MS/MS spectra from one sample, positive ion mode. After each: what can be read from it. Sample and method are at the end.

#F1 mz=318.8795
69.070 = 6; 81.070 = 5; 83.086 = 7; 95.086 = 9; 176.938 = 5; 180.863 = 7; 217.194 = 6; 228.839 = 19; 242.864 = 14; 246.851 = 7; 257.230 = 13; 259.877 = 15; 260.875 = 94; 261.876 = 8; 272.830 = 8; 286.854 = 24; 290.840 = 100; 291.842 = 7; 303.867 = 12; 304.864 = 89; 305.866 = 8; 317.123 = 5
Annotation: Reads as inorganic or metal-containing ion. (p = 0.80). Retention time: 58.9 min.

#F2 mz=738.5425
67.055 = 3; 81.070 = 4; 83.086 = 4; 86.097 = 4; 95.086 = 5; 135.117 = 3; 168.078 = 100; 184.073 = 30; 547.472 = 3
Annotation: A weak lead: PC O-34:5, C42H76NO7P, [M+H]+. This ion alone may not settle the call. (p = 0.61). Retention time: 58.9 min.

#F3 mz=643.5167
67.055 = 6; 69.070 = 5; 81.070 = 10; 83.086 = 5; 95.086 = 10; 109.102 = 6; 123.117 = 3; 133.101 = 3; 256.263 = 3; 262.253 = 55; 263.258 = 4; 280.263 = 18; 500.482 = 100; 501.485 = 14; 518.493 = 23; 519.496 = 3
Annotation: [M+H]+ of C36H71N2O5P; a weak lead is CCCCCCCCCC=CCCC=CC(O)C(COP(=O)(O)CCN)NC(=O)CCCCCCCCCCCCCCC or something close to it. (p = 0.52). Retention time: 58.9 min.
Chance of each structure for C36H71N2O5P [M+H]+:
- 0.28 CCCCCCCCCC=CCCC=CC(O)C(COP(=O)(O)CCN)NC(=O)CCCCCCCCCCCCCCC
- 0.72 other

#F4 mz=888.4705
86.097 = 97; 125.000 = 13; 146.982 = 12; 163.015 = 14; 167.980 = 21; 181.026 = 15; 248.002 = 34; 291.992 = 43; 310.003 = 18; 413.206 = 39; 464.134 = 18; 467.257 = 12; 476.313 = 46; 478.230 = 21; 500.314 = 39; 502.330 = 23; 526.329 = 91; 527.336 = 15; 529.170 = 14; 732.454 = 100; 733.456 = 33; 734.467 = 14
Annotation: Fragments with one fitting formula: 86.097 C5H12N+. No formula scored well. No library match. Retention time: 58.9 min.

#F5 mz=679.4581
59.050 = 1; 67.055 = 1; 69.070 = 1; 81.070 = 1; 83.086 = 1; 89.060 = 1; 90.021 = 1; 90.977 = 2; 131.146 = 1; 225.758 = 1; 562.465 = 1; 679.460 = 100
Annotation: Best ion formula, uncertain: C33H68NaO12+. This ion alone may not settle the call. (p = 0.64). Retention time: 58.9 min.

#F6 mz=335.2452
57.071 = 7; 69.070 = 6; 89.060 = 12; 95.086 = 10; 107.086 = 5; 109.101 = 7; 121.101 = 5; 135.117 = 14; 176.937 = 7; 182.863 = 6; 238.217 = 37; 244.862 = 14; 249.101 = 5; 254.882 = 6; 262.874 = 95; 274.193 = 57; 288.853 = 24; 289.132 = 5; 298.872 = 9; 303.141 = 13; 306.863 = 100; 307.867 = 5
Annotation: Fragments with one fitting formula: 135.117 C10H15+, 109.101 C8H13+, 95.086 C7H11+, 89.060 C4H9O2+, 69.070 C5H9+. No formula scored well. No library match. Retention time: 59.0 min.

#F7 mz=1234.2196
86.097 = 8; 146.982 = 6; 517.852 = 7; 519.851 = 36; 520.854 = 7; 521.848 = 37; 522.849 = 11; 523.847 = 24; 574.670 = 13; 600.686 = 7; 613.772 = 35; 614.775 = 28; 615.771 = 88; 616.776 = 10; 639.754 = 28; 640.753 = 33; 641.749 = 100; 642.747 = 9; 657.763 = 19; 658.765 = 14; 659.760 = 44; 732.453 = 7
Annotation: Fragments with one fitting formula: 86.097 C5H12N+. No formula scored well. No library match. Retention time: 59.0 min.

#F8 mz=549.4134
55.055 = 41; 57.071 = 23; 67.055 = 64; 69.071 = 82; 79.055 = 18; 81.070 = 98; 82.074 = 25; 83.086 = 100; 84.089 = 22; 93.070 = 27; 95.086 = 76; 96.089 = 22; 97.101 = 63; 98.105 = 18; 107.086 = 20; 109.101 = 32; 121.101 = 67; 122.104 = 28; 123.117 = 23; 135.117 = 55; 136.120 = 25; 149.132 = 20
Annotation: Best ion formula, uncertain: C31H58NaO6+. This scan alone may not settle the call. (p = 0.72). Retention time: 59.1 min.

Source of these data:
Organism or sample type: Bathymodiolus brooksi
Instrument: Q Exactive
Preparation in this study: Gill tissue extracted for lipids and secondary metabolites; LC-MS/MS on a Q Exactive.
Material: gill tissue
Dataset: Bathymodiolus comp
Keywords: metabolomics
